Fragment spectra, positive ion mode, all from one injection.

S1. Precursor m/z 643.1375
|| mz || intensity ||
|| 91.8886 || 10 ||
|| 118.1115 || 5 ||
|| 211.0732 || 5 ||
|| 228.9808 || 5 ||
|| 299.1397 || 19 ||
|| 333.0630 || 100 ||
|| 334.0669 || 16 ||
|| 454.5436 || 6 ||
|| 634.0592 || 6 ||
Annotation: [2M+Na]+ of C12H14N4O4S, probably Sulfadimethoxine, COc1cc(NS(=O)(=O)c2ccc(N)cc2)nc(OC)n1. Class: Benzene and substituted derivatives. This ion alone may not settle the call. Eluted at 3.4 min.

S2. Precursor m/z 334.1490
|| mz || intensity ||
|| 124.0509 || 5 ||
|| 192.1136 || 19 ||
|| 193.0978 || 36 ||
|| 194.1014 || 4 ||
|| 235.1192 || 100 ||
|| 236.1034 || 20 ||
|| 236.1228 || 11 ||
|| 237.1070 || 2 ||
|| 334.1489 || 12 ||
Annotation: No confident match or formula. Eluted at 2.7 min.

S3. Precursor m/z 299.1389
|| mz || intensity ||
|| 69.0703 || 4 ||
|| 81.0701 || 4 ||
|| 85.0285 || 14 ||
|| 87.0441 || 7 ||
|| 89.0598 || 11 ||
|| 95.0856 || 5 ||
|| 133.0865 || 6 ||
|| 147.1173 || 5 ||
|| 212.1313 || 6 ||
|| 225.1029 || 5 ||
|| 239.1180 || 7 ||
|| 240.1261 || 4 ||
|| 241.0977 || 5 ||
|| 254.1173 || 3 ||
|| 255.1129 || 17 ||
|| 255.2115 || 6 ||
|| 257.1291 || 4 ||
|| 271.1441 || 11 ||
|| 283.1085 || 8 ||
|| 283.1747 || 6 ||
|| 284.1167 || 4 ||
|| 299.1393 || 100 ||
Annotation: Ion formula probably C17H19N2O3+. Eluted at 3.4 min.
Annotated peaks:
  69.0703: C5H9+
  81.0701: C6H9+
  85.0285: C4H5O2+
  87.0441: C4H7O2+
  95.0856: C7H11+
  147.1173: C11H15+ (loss of C6H4N2O3)
  212.1313: C14H16N2+•
  225.1029: C14H13N2O+ (loss of C3H6O2)
  239.1180: C15H15N2O+ (loss of C2H4O2)
  240.1261: C15H16N2O+•
  241.0977: C14H13N2O2+ (loss of C3H6O)
  254.1173: C16H16NO2+ (loss of CH3NO)
  255.1129: C15H15N2O2+ (loss of C2H4O)
  257.1291: C15H17N2O2+ (loss of C2H2O)
  271.1441: C16H19N2O2+ (loss of CO)
  283.1085: C16H15N2O3+ (loss of CH4)
  284.1167: C16H16N2O3+•
  299.1393: C17H19N2O3+ precursor
Structure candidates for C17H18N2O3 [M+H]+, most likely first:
  14% COc1c2c(cc3c(C)cc(=O)n(C)c13)c(C)cc(=O)n2C
  86% other

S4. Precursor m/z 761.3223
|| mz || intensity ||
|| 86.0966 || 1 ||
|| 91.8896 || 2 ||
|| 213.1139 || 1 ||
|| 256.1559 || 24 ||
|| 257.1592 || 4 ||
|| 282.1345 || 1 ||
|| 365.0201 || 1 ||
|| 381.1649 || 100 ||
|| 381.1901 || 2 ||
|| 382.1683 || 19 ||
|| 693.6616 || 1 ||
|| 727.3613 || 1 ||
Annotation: Likely Upadacitinib, CCC1CN(C(=O)NCC(F)(F)F)CC1c1cnc2cnc3[nH]ccc3n12 or a close isomer (C17H19F3N6O, [2M+H]+). This ion alone may not settle the call. Eluted at 2.8 min.
Annotated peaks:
  256.1559: C14H18N5+

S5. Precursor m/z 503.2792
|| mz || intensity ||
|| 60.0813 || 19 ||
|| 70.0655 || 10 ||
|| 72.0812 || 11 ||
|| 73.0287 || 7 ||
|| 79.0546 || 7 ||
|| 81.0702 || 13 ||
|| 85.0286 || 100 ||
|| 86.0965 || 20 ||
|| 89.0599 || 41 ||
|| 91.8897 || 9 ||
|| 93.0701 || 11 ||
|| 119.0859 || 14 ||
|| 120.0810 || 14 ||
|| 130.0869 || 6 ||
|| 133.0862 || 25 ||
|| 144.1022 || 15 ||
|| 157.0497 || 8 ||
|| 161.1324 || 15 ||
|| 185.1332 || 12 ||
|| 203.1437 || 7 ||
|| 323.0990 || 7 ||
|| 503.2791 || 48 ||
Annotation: Small ions: 161.1324 C12H17+, 157.0497 C7H9O4+, 144.1022 C7H14NO2+, 133.0862 C6H13O3+, 130.0869 C6H12NO2+, 120.0810 C8H10N+, 119.0859 C9H11+, 93.0701 C7H9+, 89.0599 C4H9O2+, 86.0965 C5H12N+, 85.0286 C4H5O2+, 81.0702 C6H9+, 79.0546 C6H7+, 73.0287 C3H5O2+, 72.0812 C4H10N+, 70.0655 C4H8N+, 60.0813 C3H10N+. Possible markers: 133.0862 (polyethylene glycol unit), 89.0599 (polyethylene glycol unit), 86.0965 (leucine or isoleucine immonium). Tentative formulas, best first: C24H43N2O7S+ (93% of fragment height). Eluted at 2.8 min.

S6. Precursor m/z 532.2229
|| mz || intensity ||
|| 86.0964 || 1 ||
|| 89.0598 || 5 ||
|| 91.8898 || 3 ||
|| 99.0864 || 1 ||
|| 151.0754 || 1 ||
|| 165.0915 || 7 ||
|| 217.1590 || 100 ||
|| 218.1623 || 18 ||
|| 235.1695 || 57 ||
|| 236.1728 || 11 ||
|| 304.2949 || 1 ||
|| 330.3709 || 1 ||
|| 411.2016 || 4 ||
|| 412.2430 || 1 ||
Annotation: Ion formula probably C24H38NO10S+. Eluted at 3.1 min.
Annotated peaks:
  89.0598: C4H9O2+
  165.0915: C10H13O2+
  217.1590: C15H21O+
  235.1695: C15H23O2+

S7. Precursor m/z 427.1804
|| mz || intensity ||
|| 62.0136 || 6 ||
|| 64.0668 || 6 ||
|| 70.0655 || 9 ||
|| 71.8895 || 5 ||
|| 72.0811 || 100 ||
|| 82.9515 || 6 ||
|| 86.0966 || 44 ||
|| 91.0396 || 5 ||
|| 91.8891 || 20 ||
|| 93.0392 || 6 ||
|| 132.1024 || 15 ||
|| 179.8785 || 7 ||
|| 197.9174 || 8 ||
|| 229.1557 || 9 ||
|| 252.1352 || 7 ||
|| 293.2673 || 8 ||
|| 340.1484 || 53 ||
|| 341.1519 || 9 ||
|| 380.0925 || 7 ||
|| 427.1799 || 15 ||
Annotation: Small ions: 132.1024 C6H14NO2+, 91.0396 C3H7O3+, 86.0966 C5H12N+, 72.0811 C4H10N+, 70.0655 C4H8N+. Possible markers: 86.0966 (leucine or isoleucine immonium). Tentative formulas, best first: C22H27N4O3S+ (60% of fragment height). Eluted at 2.7 min.

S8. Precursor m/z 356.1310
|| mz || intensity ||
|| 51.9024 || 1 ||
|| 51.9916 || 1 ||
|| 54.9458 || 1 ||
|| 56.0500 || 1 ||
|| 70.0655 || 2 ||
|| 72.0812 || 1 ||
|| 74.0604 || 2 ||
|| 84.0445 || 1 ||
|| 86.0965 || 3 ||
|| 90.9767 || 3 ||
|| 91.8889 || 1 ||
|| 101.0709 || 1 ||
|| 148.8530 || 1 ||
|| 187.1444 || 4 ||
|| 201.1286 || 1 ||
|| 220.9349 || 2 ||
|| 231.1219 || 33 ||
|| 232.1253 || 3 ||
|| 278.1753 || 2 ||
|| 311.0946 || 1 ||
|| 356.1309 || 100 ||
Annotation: Small ions: 86.0965 C5H12N+, 70.0655 C4H8N+. Eluted at 2.7 min.

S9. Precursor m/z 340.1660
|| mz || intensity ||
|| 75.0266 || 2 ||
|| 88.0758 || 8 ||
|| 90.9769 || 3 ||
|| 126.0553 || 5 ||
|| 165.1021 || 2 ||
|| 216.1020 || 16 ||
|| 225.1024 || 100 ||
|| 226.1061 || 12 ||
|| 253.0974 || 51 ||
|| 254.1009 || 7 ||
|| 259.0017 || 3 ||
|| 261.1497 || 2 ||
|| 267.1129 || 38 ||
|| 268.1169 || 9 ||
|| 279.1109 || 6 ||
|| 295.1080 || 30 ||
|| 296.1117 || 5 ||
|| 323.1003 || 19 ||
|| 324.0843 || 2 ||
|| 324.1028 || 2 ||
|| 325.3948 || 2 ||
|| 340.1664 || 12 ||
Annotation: Ion formula probably C19H22N3O3+. Eluted at 3.0 min.
Annotated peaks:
  88.0758: C4H10NO+
  126.0553: C6H8NO2+
  216.1020: C13H14NO2+ (loss of C6H8N2O)
  225.1024: C14H13N2O+ (loss of C5H9NO2)
  253.0974: C15H13N2O2+ (loss of C4H9NO)
  267.1129: C16H15N2O2+ (loss of C3H7NO)
  295.1080: C17H15N2O3+ (loss of C2H7N)
  340.1664: C19H22N3O3+ precursor

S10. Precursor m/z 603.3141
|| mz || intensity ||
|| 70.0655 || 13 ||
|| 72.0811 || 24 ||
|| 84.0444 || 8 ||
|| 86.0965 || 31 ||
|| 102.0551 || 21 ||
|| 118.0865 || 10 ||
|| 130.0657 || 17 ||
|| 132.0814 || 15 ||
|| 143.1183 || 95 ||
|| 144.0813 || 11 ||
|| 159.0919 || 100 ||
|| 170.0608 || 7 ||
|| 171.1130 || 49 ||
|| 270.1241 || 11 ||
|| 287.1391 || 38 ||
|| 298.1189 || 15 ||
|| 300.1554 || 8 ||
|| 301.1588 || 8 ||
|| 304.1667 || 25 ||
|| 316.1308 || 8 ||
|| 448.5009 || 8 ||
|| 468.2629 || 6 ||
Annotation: [M+H]+ of C29H42N6O8; a weak lead is CC(C)CC(NC(=O)C(CCC(=O)O)NC(=O)CN)C(=O)NC(C(=O)NC(Cc1c[nH]c2ccccc12)C(=O)O)C(C)C or something close to it. Class: Polypeptides. Eluted at 3.1 min.
Annotated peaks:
  70.0655: C4H8N+
  72.0811: C4H10N+
  84.0444: C4H6NO+
  86.0965: C5H12N+
  102.0551: C4H8NO2+
  118.0865: C5H12NO2+
  130.0657: C9H8N+
  132.0814: C9H10N+
  143.1183: C7H15N2O+
  144.0813: C10H10N+
  159.0919: C10H11N2+
  170.0608: C11H8NO+
  171.1130: C8H15N2O2+
  270.1241: C15H16N3O2+
  287.1391: C16H19N2O3+
  298.1189: C16H16N3O3+
  300.1554: C13H22N3O5+
  301.1588: C22H21O+
  304.1667: C16H22N3O3+

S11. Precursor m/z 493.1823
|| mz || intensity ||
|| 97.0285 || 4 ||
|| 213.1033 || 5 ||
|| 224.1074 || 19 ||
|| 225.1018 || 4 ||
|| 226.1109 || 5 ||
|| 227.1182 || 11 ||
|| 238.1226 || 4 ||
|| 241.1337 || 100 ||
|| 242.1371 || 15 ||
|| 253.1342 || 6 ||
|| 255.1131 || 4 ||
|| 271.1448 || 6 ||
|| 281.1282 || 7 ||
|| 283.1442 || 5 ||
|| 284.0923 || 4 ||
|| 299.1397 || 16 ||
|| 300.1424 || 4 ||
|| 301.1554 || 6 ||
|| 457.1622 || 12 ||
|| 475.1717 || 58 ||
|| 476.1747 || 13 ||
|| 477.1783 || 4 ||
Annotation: Losses from the precursor: H2O to 475.1717, 2 H2O to 457.1622. Tentative formulas, best first: C23H29N2O10+ (83% of fragment height). Top candidate: [M+H]+ of C23H28N2O10. Assuming C23H29N2O10+: peaks explained: 475.1717 C23H27N2O9+, 457.1622 C23H25N2O8+, 301.1554 C17H21N2O3+, 299.1397 C17H19N2O3+, 283.1442 C17H19N2O2+, 281.1282 C17H17N2O2+, 271.1448 C16H19N2O2+, 253.1342 C16H17N2O+, 241.1337 C15H17N2O+, 227.1182 C14H15N2O+, 224.1074 C15H14NO+, 213.1033 C13H13N2O+, 97.0285 C5H5O2+. Eluted at 3.3 min.

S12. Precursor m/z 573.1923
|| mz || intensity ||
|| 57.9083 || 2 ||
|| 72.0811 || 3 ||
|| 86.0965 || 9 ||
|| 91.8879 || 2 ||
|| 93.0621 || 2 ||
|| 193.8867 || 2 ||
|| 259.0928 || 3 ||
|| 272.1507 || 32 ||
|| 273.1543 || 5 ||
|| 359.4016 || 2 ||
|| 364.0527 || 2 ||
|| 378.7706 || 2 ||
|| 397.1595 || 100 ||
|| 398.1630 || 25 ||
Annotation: Losses from the precursor: C6H8O6 to 397.1595. Small ions: 86.0965 C5H12N+. Eluted at 2.8 min.

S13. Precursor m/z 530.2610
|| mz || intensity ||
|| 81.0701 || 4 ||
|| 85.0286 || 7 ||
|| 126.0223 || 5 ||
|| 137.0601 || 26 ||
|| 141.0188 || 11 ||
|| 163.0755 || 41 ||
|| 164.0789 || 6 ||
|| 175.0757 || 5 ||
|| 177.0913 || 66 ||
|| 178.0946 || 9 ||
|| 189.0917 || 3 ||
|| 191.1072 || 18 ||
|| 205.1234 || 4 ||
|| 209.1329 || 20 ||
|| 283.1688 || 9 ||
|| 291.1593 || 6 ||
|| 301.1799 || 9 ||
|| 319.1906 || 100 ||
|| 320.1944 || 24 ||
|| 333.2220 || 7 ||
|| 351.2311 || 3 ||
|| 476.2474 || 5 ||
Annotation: Ion formula probably C25H40NO11+. Eluted at 3.4 min.
Annotated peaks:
  81.0701: C6H9+
  85.0286: C4H5O2+
  137.0601: C8H9O2+
  141.0188: C6H5O4+
  163.0755: C10H11O2+
  175.0757: C11H11O2+
  177.0913: C11H13O2+
  191.1072: C12H15O2+
  209.1329: C16H17+
  283.1688: C19H23O2+
  291.1593: C17H23O4+
  301.1799: C19H25O3+
  319.1906: C19H27O4+
  333.2220: C24H29O+ (loss of CH11NO10)

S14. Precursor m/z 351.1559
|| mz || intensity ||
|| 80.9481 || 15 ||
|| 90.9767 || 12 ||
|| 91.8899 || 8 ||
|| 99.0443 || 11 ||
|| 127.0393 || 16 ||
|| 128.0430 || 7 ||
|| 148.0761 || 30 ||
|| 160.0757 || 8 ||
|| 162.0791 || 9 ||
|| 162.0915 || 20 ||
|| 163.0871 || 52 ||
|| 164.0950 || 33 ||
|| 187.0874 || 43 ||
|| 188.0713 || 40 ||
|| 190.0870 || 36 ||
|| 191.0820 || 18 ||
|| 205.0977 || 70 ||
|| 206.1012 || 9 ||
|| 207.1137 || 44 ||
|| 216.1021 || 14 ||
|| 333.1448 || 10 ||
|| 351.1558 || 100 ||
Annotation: Ion formula probably C17H23N2O6+. This ion alone may not settle the call. Eluted at 3.1 min.
Annotated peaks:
  99.0443: C5H7O2+
  127.0393: C6H7O3+
  148.0761: C9H10NO+
  160.0757: C10H10NO+ (loss of C7H13NO5)
  162.0791: C9H10N2O+•
  162.0915: C10H12NO+ (loss of C7H11NO5)
  163.0871: C9H11N2O+ (loss of C8H12O5)
  164.0950: C9H12N2O+•
  187.0874: C11H11N2O+ (loss of C6H12O5)
  188.0713: C11H10NO2+ (loss of C6H13NO4)
  190.0870: C11H12NO2+ (loss of C6H11NO4)
  191.0820: C10H11N2O2+ (loss of C7H12O4)
  205.0977: C11H13N2O2+ (loss of C6H10O4)
  207.1137: C11H15N2O2+ (loss of C6H8O4)
  216.1021: C13H14NO2+ (loss of C4H9NO4)
  333.1448: C17H21N2O5+ (loss of H2O)
  351.1558: C17H23N2O6+ precursor

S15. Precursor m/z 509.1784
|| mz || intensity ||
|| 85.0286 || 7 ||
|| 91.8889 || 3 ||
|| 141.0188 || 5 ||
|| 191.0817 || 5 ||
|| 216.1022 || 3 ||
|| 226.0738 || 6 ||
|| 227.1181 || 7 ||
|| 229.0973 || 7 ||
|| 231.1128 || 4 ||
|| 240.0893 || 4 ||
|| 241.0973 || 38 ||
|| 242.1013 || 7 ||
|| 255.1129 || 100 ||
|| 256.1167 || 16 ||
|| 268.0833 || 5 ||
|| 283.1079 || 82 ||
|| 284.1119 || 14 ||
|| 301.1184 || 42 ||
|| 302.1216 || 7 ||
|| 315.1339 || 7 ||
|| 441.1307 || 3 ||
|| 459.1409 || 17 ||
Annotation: Small ions: 85.0286 C4H5O2+. Tentative formulas, best first: C24H33N2O6S2+ (96% of fragment height). Eluted at 3.0 min.

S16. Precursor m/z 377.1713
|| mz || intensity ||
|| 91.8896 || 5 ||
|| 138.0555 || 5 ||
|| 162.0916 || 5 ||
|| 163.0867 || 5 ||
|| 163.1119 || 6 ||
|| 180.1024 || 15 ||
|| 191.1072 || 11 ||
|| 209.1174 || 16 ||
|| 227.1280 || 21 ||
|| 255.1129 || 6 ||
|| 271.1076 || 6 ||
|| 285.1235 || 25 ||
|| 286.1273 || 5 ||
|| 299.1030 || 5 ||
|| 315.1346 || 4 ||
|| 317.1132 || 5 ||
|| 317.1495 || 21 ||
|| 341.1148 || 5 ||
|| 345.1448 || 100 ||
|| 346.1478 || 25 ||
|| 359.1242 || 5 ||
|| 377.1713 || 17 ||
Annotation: Ion C19H25N2O6+, likely [M+H]+ of C19H24N2O6; structure open. Eluted at 3.3 min.
Annotated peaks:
  138.0555: C7H8NO2+
  162.0916: C10H12NO+
  163.0867: C9H11N2O+
  163.1119: C11H15O+
  180.1024: C10H14NO2+ (loss of C9H11NO4)
  191.1072: C12H15O2+ (loss of C7H10N2O4)
  209.1174: C12H17O3+ (loss of C7H8N2O3)
  227.1280: C12H19O4+ (loss of C7H6N2O2)
  255.1129: C15H15N2O2+ (loss of C4H10O4)
  271.1076: C15H15N2O3+ (loss of C4H10O3)
  285.1235: C16H17N2O3+ (loss of C3H8O3)
  299.1030: C16H15N2O4+ (loss of C3H10O2)
  315.1346: C17H19N2O4+ (loss of C2H6O2)
  317.1132: C16H17N2O5+ (loss of C3H8O)
  317.1495: C17H21N2O4+ (loss of C2H4O2)
  345.1448: C18H21N2O5+ (loss of CH4O)
  377.1713: C19H25N2O6+ precursor

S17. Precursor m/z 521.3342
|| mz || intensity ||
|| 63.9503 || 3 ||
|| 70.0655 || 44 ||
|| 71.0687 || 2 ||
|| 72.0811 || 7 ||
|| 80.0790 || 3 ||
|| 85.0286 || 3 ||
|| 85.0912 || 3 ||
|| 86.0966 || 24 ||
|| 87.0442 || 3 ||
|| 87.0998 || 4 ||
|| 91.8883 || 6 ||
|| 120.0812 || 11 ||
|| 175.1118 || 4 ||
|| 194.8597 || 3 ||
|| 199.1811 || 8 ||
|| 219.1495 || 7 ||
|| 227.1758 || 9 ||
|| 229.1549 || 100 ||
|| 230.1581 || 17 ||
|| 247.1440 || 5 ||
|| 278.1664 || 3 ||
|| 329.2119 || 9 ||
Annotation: Ion C27H45N4O6+, likely [M+H]+ of C27H44N4O6; structure open. This scan alone may not settle the call. Eluted at 3.0 min.
Annotated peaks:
  70.0655: C4H8N+
  72.0811: C4H10N+
  86.0966: C5H12N+
  120.0812: C8H10N+
  175.1118: C12H15O+
  199.1811: C11H23N2O+
  219.1495: C13H19N2O+
  227.1758: C12H23N2O2+
  229.1549: C11H21N2O3+
  247.1440: C14H19N2O2+
  329.2119: C21H29O3+ (loss of C6H16N4O3)

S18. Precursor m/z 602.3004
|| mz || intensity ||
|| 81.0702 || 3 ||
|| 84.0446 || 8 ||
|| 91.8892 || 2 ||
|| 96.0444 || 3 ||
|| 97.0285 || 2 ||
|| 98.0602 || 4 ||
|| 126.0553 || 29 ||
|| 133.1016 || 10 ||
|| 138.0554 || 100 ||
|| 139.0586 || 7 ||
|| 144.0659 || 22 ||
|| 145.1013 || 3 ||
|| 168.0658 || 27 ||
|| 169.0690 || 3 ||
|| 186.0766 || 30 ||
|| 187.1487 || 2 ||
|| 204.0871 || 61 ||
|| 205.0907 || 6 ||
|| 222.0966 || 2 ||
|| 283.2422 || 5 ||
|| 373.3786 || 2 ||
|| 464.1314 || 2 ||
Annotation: Ion formula probably C29H48NO10S+. Eluted at 3.2 min.
Annotated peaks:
  84.0446: C4H6NO+
  98.0602: C5H8NO+
  126.0553: C6H8NO2+
  133.1016: C10H13+
  138.0554: C7H8NO2+
  144.0659: C6H10NO3+
  168.0658: C8H10NO3+
  186.0766: C8H12NO4+
  204.0871: C8H14NO5+
  283.2422: C21H31+

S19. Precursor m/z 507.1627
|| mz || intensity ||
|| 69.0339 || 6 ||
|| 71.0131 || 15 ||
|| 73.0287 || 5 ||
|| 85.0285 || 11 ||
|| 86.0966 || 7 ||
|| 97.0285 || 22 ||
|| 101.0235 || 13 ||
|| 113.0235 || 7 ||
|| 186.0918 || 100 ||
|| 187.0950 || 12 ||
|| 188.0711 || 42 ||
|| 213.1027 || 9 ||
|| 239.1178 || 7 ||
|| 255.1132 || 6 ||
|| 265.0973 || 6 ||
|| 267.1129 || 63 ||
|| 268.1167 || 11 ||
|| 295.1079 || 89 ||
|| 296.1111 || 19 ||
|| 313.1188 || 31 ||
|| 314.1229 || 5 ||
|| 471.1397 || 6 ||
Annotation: Small ions: 113.0235 C5H5O3+, 101.0235 C4H5O3+, 97.0285 C5H5O2+, 86.0966 C5H12N+, 85.0285 C4H5O2+, 71.0131 C3H3O2+, 69.0339 C4H5O+. Tentative formulas, best first: C23H27N2O11+ (96% of fragment height). Eluted at 2.9 min.

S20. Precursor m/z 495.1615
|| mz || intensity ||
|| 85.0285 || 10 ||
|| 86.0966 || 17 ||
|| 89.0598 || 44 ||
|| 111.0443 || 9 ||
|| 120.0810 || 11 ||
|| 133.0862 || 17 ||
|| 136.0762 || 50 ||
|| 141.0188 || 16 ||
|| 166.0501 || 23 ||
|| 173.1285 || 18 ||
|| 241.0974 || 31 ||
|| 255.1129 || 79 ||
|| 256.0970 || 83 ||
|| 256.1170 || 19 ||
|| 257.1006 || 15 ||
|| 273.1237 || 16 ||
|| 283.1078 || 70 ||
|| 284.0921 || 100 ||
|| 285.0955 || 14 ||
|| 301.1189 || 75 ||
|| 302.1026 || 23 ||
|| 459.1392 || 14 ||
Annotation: Ion formula probably C22H27N2O11+. Eluted at 2.9 min.
Annotated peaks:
  85.0285: C4H5O2+
  86.0966: C5H12N+
  89.0598: C4H9O2+
  111.0443: C6H7O2+
  120.0810: C8H10N+
  133.0862: C6H13O3+
  136.0762: C8H10NO+
  141.0188: C6H5O4+
  166.0501: C8H8NO3+
  173.1285: C8H17N2O2+
  241.0974: C14H13N2O2+
  255.1129: C15H15N2O2+
  256.0970: C15H14NO3+
  273.1237: C15H17N2O3+
  283.1078: C16H15N2O3+
  284.0921: C16H14NO4+
  301.1189: C16H17N2O4+ (loss of C6H10O7)
  302.1026: C16H16NO5+ (loss of C6H11NO6)
  459.1392: C22H23N2O9+ (loss of 2 H2O)

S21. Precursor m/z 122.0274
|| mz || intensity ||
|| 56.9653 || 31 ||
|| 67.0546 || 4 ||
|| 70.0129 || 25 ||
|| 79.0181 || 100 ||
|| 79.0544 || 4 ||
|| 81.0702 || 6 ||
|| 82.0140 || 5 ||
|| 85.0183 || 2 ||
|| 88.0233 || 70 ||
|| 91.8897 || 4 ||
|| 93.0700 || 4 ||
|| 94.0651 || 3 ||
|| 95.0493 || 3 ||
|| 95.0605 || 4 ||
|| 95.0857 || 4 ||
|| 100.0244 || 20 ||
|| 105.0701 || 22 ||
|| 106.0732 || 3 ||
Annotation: No annotation. Eluted at 3.2 min.

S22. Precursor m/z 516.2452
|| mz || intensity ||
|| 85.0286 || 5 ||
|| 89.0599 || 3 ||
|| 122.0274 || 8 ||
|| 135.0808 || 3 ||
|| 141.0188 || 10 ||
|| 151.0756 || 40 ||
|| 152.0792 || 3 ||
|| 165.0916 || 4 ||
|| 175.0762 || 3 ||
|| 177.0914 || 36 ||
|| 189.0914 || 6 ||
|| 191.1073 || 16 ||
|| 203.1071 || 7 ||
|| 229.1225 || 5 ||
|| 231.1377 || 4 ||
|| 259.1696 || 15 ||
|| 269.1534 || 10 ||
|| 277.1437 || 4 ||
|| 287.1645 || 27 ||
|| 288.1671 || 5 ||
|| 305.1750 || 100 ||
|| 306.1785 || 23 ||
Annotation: Ion formula probably C24H38NO11+. Eluted at 3.1 min.
Annotated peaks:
  85.0286: C4H5O2+
  141.0188: C6H5O4+
  151.0756: C9H11O2+
  177.0914: C11H13O2+
  189.0914: C12H13O2+
  191.1073: C12H15O2+
  203.1071: C13H15O2+
  229.1225: C15H17O2+
  259.1696: C17H23O2+
  269.1534: C18H21O2+
  287.1645: C18H23O3+
  305.1750: C18H25O4+

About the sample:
Organism or sample type: Homo sapiens
MS platform: Q Exactive
Preparation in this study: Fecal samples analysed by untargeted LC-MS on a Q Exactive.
Material: feces
Clinical group: inflammatory bowel disease
Data set: IBD Stool Samples Metabolomics
Tags: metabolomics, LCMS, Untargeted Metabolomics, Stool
